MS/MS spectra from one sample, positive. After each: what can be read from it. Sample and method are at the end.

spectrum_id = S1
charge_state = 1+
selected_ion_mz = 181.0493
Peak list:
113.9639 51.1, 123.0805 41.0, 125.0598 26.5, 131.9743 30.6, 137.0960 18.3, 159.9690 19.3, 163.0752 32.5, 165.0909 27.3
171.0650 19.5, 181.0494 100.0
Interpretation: Composition C9H9O4+; not identified further. Some main peaks are unassigned, so the spectrum may be mixed. Eluted at 108 s.

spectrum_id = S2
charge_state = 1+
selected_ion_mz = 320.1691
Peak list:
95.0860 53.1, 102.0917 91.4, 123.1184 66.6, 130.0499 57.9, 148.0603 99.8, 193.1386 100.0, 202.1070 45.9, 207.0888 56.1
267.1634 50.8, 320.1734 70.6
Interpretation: Low-mass fragments fit 130.0499 C5H8NO3+, 102.0917 C5H12NO+, 95.0860 C7H11+. No formula scored well. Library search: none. Eluted at 121 s.

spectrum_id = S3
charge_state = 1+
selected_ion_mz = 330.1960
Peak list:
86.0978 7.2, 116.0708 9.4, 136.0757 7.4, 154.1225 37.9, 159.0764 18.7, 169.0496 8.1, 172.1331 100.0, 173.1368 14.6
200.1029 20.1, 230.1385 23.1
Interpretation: Low-mass fragments fit 154.1225 C9H16NO+, 136.0757 C8H10NO+, 116.0708 C5H10NO2+. No formula scored well. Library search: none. Eluted at 124 s.

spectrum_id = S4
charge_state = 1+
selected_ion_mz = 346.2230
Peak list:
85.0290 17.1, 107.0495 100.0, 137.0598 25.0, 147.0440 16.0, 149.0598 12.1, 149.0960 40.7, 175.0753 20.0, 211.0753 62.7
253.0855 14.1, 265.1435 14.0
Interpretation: Low-mass fragments fit 107.0495 C7H7O+, 85.0290 C4H5O2+. No formula scored well. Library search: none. Eluted at 133 s.

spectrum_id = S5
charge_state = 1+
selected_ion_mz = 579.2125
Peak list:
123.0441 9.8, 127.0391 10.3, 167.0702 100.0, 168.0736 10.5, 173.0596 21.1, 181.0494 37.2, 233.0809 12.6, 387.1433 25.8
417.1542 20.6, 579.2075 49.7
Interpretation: Low-mass fragments fit 127.0391 C6H7O3+, 123.0441 C7H7O2+. Ranked ion formulas (unconfirmed): C34H31N2O7+ 0.22. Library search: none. Eluted at 141 s.

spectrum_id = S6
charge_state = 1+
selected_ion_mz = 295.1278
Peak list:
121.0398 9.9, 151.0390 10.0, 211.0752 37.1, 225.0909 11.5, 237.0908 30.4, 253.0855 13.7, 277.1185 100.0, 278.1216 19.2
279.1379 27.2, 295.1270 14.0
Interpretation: Mass differences fit H2O to 277.1185. No formula scored well. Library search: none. Eluted at 145 s.

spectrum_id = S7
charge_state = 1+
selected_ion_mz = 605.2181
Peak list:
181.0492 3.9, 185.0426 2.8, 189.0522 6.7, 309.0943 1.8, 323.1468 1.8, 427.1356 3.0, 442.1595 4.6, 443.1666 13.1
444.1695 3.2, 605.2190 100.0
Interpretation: Tentatively Tortoside B (Manglieside E), COc1cc(C2OCC(Cc3cc(OC)c(OC4OC(CO)C(O)C(O)C4O)c(OC)c3)C2CO)cc(OC)c1O or a related isomer (C28H38O13, [M+Na]+). Eluted at 152 s.
Assigned peaks: 181.0492: C9H9O4+ | 185.0426: C6H10NaO5+ | 189.0522: C9H10NaO3+ | 309.0943: C13H18NaO7+ | 323.1468: C15H24NaO6+ | 427.1356: C21H24NaO8+ | 442.1595: C22H27NaO8+• | 443.1666: C22H28NaO8+ | 605.2190: C28H38NaO13+ precursor
Chance of each structure for C28H38O13 [M+Na]+: 19% Tortoside B (Manglieside E), COc1cc(C2OCC(Cc3cc(OC)c(OC4OC(CO)C(O)C(O)C4O)c(OC)c3)C2CO)cc(OC)c1O | 15% 5,5'-Dimethoxylariciresinol 4-O-glucoside, COc1cc(CC2COC(c3cc(OC)c(OC4OC(CO)C(O)C(O)C4O)c(OC)c3)C2CO)cc(OC)c1O | 7% COc1cc(C2CC(CO)C(Cc3cc(OC)c(OC4OC(CO)C(O)C(O)C4O)c(OC)c3)O2)cc(OC)c1O | 59% other

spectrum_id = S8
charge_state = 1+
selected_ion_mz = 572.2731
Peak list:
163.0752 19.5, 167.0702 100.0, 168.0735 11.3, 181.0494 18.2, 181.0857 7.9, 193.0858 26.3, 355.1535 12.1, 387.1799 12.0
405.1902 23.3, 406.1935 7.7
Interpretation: Tentatively Ssioriside, COc1cc(CC(CO)C(COC2OCC(O)C(O)C2O)Cc2cc(OC)c(O)c(OC)c2)cc(OC)c1O or a related isomer (C27H38O12, [M+NH4]+). Class: Lignan glycosides. Eluted at 160 s.
Assigned peaks: 163.0752: C10H11O2+ | 167.0702: C9H11O3+ | 181.0494: C9H9O4+ | 181.0857: C10H13O3+ | 193.0858: C11H13O3+ | 405.1902: C22H29O7+
Chance of each structure for C27H38O12 [M+NH4]+: 67% Ssioriside, COc1cc(CC(CO)C(COC2OCC(O)C(O)C2O)Cc2cc(OC)c(O)c(OC)c2)cc(OC)c1O | 33% other

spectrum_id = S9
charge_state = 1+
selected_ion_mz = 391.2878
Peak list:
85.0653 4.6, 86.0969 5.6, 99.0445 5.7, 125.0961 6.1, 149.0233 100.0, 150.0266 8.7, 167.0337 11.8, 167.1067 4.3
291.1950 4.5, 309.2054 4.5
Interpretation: Low-mass fragments fit 125.0961 C8H13O+, 99.0445 C5H7O2+, 86.0969 C5H12N+. Ranked ion formulas (unconfirmed): C21H43O4S+ 0.22. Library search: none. Eluted at 173 s.

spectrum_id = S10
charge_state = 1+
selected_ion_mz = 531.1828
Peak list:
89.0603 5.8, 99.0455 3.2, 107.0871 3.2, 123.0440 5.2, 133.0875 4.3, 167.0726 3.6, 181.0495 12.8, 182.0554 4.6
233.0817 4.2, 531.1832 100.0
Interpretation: Low-mass fragments fit 123.0440 C7H7O2+, 89.0603 C4H9O2+. No formula scored well. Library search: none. Eluted at 177 s.

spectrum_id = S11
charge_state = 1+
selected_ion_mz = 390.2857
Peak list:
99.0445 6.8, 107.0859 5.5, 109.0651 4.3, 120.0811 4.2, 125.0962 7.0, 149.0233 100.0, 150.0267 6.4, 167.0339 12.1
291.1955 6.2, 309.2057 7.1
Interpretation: Low-mass fragments fit 125.0962 C8H13O+, 107.0859 C8H11+, 99.0445 C5H7O2+. No formula scored well. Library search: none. Eluted at 180 s.

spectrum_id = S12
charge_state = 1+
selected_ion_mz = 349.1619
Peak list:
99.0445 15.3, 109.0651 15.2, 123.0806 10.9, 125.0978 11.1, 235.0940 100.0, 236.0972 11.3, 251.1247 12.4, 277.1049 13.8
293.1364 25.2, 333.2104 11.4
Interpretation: Low-mass fragments fit 123.0806 C8H11O+, 109.0651 C7H9O+, 99.0445 C5H7O2+. No formula scored well. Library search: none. Eluted at 186 s.

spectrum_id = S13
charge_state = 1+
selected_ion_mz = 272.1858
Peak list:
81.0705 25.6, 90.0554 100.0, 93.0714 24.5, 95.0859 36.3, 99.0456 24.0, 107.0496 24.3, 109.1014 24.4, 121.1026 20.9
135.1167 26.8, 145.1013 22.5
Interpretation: Ion C14H26NO4+, likely [M+H]+ of C14H25NO4; structure open. Eluted at 206 s.

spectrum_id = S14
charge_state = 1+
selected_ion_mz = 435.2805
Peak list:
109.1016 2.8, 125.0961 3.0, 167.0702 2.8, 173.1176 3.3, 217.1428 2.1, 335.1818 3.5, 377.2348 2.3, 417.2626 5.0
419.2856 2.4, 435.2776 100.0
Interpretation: Low-mass fragments fit 173.1176 C9H17O3+, 125.0961 C8H13O+, 109.1016 C8H13+. No formula scored well. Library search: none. Eluted at 217 s.

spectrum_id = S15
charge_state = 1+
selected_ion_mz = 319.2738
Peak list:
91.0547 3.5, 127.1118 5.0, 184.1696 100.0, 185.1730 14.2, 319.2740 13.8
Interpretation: Tentatively benzyl-dimethyl-[3-(octanoylamino)propyl]azanium, CCCCCCCC(=O)NCCC[N+](C)(C)Cc1ccccc1 (C20H35N2O, [M]+). Class: Benzene and substituted derivatives. Eluted at 220 s.
Assigned peaks: 127.1118: C8H15O+ | 184.1696: C11H22NO+ | 319.2740: C20H35N2O+ precursor
Chance of each structure for C20H35N2O [M]+: 54% benzyl-dimethyl-[3-(octanoylamino)propyl]azanium, CCCCCCCC(=O)NCCC[N+](C)(C)Cc1ccccc1 | 5% benzyl-dimethyl-[2-(octanoylamino)propyl]azanium, CCCCCCCC(=O)NC(C)C[N+](C)(C)Cc1ccccc1 | 41% other

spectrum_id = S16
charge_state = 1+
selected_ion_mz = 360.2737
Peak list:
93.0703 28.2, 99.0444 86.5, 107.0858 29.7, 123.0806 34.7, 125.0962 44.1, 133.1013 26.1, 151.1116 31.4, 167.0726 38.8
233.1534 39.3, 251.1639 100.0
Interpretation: Low-mass fragments fit 151.1116 C10H15O+, 133.1013 C10H13+, 125.0962 C8H13O+, 123.0806 C8H11O+, 107.0858 C8H11+, 99.0444 C5H7O2+, 93.0703 C7H9+. Ranked ion formulas (unconfirmed): C19H38NO5+ 0.16. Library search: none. Eluted at 232 s.

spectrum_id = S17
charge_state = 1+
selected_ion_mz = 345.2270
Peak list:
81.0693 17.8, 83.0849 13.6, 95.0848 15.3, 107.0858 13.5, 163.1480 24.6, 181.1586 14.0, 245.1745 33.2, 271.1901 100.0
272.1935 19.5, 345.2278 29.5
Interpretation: Ion C18H33O6+, likely [M+H]+ of C18H32O6; structure open. Eluted at 241 s.
Assigned peaks: 81.0693: C6H9+ | 83.0849: C6H11+ | 95.0848: C7H11+ | 107.0858: C8H11+ | 163.1480: C12H19+ | 181.1586: C12H21O+ | 245.1745: C13H25O4+ | 271.1901: C15H27O4+ | 345.2278: C18H33O6+ precursor

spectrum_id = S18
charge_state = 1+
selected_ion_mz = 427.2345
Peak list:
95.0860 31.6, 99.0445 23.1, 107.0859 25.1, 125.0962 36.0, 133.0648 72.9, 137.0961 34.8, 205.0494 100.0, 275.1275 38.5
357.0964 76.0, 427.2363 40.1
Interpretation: Low-mass fragments fit 137.0961 C9H13O+, 125.0962 C8H13O+, 107.0859 C8H11+, 99.0445 C5H7O2+, 95.0860 C7H11+. No formula scored well. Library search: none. Eluted at 248 s.

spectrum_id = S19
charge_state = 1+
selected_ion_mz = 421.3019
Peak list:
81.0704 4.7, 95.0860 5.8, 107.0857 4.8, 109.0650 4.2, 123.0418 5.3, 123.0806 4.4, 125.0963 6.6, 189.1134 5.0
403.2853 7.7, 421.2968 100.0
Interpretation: Low-mass fragments fit 125.0963 C8H13O+, 123.0806 C8H11O+, 109.0650 C7H9O+, 107.0857 C8H11+, 95.0860 C7H11+, 81.0704 C6H9+. No formula scored well. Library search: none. Eluted at 250 s.

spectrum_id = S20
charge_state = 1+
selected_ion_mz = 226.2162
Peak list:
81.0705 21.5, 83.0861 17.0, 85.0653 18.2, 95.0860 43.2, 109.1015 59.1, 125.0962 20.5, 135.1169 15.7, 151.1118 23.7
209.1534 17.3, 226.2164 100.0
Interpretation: Ion formula probably C14H28NO+. May be an in-source fragment. Eluted at 252 s.
Assigned peaks: 81.0705: C6H9+ | 83.0861: C6H11+ | 85.0653: C5H9O+ | 95.0860: C7H11+ | 109.1015: C8H13+ | 125.0962: C8H13O+ | 226.2164: C14H28NO+ precursor

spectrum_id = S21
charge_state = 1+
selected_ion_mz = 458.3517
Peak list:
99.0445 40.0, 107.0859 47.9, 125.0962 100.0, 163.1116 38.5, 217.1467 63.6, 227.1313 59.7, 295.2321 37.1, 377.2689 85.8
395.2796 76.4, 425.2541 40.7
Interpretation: Low-mass fragments fit 163.1116 C11H15O+, 125.0962 C8H13O+, 107.0859 C8H11+, 99.0445 C5H7O2+. No formula scored well. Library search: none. Eluted at 254 s.

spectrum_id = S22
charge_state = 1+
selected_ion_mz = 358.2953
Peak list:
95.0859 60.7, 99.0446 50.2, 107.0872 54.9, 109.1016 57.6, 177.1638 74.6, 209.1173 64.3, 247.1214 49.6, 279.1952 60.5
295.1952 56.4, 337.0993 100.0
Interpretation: Ion formula probably C20H40NO4+. Another ion of the same compound would help confirm this. Eluted at 262 s.

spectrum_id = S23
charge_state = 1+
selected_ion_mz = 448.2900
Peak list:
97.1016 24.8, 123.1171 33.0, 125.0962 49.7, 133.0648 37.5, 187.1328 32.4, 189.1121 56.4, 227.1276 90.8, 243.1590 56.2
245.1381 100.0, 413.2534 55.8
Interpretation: Ion formula probably C22H42NO8+. Eluted at 264 s.
Assigned peaks: 97.1016: C7H13+ | 123.1171: C9H15+ | 125.0962: C8H13O+ | 133.0648: C9H9O+ | 187.1328: C10H19O3+ | 189.1121: C9H17O4+ | 227.1276: C12H19O4+ | 243.1590: C13H23O4+ | 245.1381: C12H21O5+ | 413.2534: C22H37O7+

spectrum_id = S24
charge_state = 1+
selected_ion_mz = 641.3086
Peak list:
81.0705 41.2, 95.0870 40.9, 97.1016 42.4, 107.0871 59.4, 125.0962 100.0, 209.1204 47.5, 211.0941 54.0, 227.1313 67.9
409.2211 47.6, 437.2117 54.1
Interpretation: Low-mass fragments fit 125.0962 C8H13O+, 97.1016 C7H13+, 81.0705 C6H9+. No formula scored well. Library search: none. Eluted at 266 s.

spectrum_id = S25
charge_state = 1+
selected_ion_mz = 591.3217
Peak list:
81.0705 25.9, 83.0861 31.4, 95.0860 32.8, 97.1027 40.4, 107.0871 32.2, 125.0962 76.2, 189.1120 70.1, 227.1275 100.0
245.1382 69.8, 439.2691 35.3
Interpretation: Low-mass fragments fit 125.0962 C8H13O+, 95.0860 C7H11+, 83.0861 C6H11+, 81.0705 C6H9+. No formula scored well. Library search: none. Eluted at 267 s.

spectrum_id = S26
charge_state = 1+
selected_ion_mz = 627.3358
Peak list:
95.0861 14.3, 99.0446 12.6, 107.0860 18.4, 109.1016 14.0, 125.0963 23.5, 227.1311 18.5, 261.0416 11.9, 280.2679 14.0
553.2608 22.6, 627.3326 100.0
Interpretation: Ion formula probably C30H52NaO12+. Another ion of the same compound would help confirm this. Eluted at 276 s.

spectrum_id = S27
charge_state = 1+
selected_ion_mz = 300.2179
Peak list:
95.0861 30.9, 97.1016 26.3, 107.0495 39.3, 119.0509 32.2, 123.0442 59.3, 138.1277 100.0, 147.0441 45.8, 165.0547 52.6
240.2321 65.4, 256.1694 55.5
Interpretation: Tentatively the lipid FA 13:1 amide of serine (C16H29NO4, [M+H]+). Eluted at 283 s.
Assigned peaks: 95.0861: C7H11+ | 97.1016: C7H13+ | 107.0495: C7H7O+ | 123.0442: C7H7O2+ | 138.1277: C9H16N+ | 147.0441: C9H7O2+ | 165.0547: C9H9O3+

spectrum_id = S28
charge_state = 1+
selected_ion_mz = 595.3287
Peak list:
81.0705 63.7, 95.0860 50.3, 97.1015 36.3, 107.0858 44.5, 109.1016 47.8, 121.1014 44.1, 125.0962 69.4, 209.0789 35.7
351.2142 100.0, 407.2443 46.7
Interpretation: Low-mass fragments fit 125.0962 C8H13O+, 121.1014 C9H13+, 109.1016 C8H13+, 107.0858 C8H11+, 97.1015 C7H13+, 95.0860 C7H11+, 81.0705 C6H9+. No formula scored well. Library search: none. Eluted at 284 s.

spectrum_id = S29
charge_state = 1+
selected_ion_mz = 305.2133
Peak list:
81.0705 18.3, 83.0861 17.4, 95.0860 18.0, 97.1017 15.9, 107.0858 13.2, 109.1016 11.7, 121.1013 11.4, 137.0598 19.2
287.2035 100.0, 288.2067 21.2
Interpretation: Mass differences fit H2O to 287.2035. Ranked ion formulas (unconfirmed): C16H33O3S+ 0.76. If right, neutral C16H32O3S, [M+H]+. If C16H33O3S+: main product ions: 287.2035 C16H31O2S+, 121.1013 C9H13+, 109.1016 C8H13+, 107.0858 C8H11+, 97.1017 C7H13+, 95.0860 C7H11+, 83.0861 C6H11+, 81.0705 C6H9+. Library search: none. Eluted at 285 s.

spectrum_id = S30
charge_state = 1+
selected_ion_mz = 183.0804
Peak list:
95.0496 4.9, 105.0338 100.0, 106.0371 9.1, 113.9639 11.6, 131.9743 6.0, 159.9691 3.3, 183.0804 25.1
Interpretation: Tentatively Benzophenone, O=C(c1ccccc1)c1ccccc1 or a related isomer (C13H10O, [M+H]+). Class: Benzene and substituted derivatives. Eluted at 289 s.
Assigned peaks: 95.0496: C6H7O+ | 105.0338: C7H5O+ | 183.0804: C13H11O+ precursor
Chance of each structure for C13H10O [M+H]+: 48% Benzophenone, O=C(c1ccccc1)c1ccccc1 | 52% other

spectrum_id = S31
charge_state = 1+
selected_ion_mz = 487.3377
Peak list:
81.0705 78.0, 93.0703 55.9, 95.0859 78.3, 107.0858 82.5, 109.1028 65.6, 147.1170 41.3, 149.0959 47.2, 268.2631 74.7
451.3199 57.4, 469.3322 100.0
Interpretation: Low-mass fragments fit 149.0959 C10H13O+, 147.1170 C11H15+, 107.0858 C8H11+, 95.0859 C7H11+, 93.0703 C7H9+, 81.0705 C6H9+. No formula scored well. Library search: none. Eluted at 293 s.

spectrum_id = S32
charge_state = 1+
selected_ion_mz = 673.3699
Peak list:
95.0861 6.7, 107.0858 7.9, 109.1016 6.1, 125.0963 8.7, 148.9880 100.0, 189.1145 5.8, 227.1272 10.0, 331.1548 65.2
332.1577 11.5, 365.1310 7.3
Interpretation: Low-mass fragments fit 125.0963 C8H13O+, 109.1016 C8H13+, 107.0858 C8H11+, 95.0861 C7H11+. No formula scored well. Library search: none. Eluted at 295 s.

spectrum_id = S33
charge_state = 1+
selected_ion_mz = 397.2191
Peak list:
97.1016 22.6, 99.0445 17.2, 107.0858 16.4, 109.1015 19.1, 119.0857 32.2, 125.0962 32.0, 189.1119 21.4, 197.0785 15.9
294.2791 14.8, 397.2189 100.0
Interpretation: Ion formula probably C19H34NaO7+. This spectrum alone may not be enough to confirm it. Eluted at 295 s.
Assigned peaks: 97.1016: C7H13+ | 99.0445: C5H7O2+ | 107.0858: C8H11+ | 109.1015: C8H13+ | 119.0857: C9H11+ | 125.0962: C8H13O+ | 189.1119: C9H17O4+ | 197.0785: C8H14NaO4+ | 397.2189: C19H34NaO7+ precursor

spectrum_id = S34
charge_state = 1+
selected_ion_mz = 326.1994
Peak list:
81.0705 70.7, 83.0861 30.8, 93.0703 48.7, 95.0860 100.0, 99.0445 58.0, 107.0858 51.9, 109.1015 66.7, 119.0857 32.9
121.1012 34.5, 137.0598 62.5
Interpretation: Ranked ion formulas (unconfirmed): C14H32NO5S+ 0.74. If C14H32NO5S+: main product ions: 137.0598 C8H9O2+, 121.1012 C9H13+, 119.0857 C9H11+, 109.1015 C8H13+, 107.0858 C8H11+, 99.0445 C5H7O2+, 95.0860 C7H11+, 93.0703 C7H9+, 83.0861 C6H11+, 81.0705 C6H9+. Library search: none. Eluted at 295 s.

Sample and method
Sample origin: Homo sapiens
Mass spectrometer: Q Exactive
Preparation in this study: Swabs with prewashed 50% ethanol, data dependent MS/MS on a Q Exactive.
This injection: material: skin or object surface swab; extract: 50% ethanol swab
Data set: MS Group 4 Person 4.1 through 4.4
Accession: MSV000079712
